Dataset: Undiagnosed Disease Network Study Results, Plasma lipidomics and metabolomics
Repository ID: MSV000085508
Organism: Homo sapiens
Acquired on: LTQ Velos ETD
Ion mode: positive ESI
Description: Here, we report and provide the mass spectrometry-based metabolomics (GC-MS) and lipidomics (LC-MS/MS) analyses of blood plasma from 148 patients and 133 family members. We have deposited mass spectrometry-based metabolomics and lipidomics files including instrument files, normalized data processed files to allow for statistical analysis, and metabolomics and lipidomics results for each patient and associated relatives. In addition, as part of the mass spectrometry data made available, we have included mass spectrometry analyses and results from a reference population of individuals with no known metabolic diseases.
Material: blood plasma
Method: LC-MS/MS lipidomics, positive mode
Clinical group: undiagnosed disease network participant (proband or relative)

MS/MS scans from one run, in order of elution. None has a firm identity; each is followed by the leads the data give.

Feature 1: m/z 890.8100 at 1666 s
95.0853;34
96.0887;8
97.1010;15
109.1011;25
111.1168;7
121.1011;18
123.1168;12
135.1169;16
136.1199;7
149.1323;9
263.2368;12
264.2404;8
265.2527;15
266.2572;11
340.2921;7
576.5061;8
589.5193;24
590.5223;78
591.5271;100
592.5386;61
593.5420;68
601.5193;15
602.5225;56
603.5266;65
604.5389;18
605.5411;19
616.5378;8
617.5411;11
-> Composition C56H106NO6+; not identified further. What was isolated is the M+2 isotope of that ion.

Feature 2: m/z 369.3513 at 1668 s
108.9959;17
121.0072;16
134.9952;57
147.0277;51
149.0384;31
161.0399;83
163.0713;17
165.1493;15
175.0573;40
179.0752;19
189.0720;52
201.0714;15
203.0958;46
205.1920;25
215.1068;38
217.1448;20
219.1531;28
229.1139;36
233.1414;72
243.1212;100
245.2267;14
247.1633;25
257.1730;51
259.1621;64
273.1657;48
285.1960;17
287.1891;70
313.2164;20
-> Composition C27H45+; not identified further. A better scan would help confirm this. Some main peaks are unassigned, so the spectrum may be mixed.

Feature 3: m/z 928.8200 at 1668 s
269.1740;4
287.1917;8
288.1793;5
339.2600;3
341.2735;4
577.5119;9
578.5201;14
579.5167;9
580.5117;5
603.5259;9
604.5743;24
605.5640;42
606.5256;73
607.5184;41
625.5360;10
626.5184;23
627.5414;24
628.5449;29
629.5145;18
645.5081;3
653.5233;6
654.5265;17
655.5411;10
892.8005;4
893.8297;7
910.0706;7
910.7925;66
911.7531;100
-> Best ion formula, uncertain: C59H108NO6+. What was isolated is the M+2 isotope of that ion.

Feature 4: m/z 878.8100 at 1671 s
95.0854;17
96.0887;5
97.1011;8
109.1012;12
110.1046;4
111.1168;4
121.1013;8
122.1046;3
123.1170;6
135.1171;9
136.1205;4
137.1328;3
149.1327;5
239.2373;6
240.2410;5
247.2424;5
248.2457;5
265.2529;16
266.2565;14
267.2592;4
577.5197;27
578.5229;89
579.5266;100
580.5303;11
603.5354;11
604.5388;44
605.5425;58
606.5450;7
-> Low-mass fragments fit 135.1171 C10H15+, 123.1170 C9H15+, 121.1013 C9H13+, 109.1012 C8H13+, 97.1011 C7H13+, 95.0854 C7H11+. No confident formula. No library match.

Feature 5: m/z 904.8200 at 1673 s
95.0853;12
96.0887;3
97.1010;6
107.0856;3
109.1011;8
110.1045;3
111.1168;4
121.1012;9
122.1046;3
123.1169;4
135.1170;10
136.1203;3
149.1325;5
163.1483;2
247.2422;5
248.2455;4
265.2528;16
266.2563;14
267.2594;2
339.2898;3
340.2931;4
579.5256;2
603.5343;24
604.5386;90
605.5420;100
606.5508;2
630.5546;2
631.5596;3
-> Best ion formula, uncertain: C57H108NO6+. What was isolated is the M+2 isotope of that ion.

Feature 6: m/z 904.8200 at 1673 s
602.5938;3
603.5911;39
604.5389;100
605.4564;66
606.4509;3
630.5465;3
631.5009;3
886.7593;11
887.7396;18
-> Best ion formula, uncertain: C57H108NO6+. What was isolated is the M+2 isotope of that ion.

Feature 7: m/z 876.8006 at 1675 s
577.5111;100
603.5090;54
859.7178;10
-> Composition C55H106NO6+; not identified further. A better scan would help confirm this.

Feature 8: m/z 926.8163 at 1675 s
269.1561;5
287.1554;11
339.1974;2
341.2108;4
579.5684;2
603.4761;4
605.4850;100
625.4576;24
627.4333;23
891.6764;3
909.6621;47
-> Composition C59H108NO6+; not identified further. A better scan would help confirm this. Some main peaks are unassigned, so the spectrum may be mixed.
